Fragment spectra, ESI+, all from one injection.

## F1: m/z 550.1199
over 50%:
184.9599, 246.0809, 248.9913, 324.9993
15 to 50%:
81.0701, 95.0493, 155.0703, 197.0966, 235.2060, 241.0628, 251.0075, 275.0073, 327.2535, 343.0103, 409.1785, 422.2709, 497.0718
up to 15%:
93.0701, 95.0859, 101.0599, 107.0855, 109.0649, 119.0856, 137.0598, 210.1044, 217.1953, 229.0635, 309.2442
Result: By mass alone: 155.0703 C8H11O3+, 137.0598 C8H9O2+, 119.0856 C9H11+, 109.0649 C7H9O+, 107.0855 C8H11+, 101.0599 C5H9O2+, 95.0859 C7H11+, 95.0493 C6H7O+, 93.0701 C7H9+, 81.0701 C6H9+. Tentative formulas, best first: C16H30N3O14P2+ 0.34. RT 8.6 min.

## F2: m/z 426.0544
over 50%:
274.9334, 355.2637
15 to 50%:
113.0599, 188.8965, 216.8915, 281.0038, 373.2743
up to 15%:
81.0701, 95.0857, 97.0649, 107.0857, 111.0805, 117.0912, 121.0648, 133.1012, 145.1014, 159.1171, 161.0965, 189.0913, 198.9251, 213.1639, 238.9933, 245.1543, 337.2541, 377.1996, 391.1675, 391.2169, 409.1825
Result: By mass alone: 117.0912 C6H13O2+, 113.0599 C6H9O2+, 111.0805 C7H11O+, 97.0649 C6H9O+. RT 8.5 min.

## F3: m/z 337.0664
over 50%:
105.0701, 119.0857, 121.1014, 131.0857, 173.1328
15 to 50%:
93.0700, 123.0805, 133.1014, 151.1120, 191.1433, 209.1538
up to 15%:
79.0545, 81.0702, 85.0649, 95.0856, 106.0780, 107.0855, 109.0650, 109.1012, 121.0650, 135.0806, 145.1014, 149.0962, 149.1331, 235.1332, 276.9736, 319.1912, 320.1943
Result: By mass alone: 135.0806 C9H11O+, 133.1014 C10H13+, 131.0857 C10H11+, 123.0805 C8H11O+, 121.1014 C9H13+, 121.0650 C8H9O+, 119.0857 C9H11+, 109.1012 C8H13+, 109.0650 C7H9O+, 107.0855 C8H11+, 105.0701 C8H9+, 95.0856 C7H11+, 93.0700 C7H9+, 85.0649 C5H9O+, 81.0702 C6H9+, 79.0545 C6H7+. RT 8.7 min.

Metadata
Source given for the study: Ocean Environmental Samples
MS platform: Q Exactive
Run details: method: Q Exactive LC-MS
Project: 220420 PlumesBlooms EnvMetabOrbi
Repository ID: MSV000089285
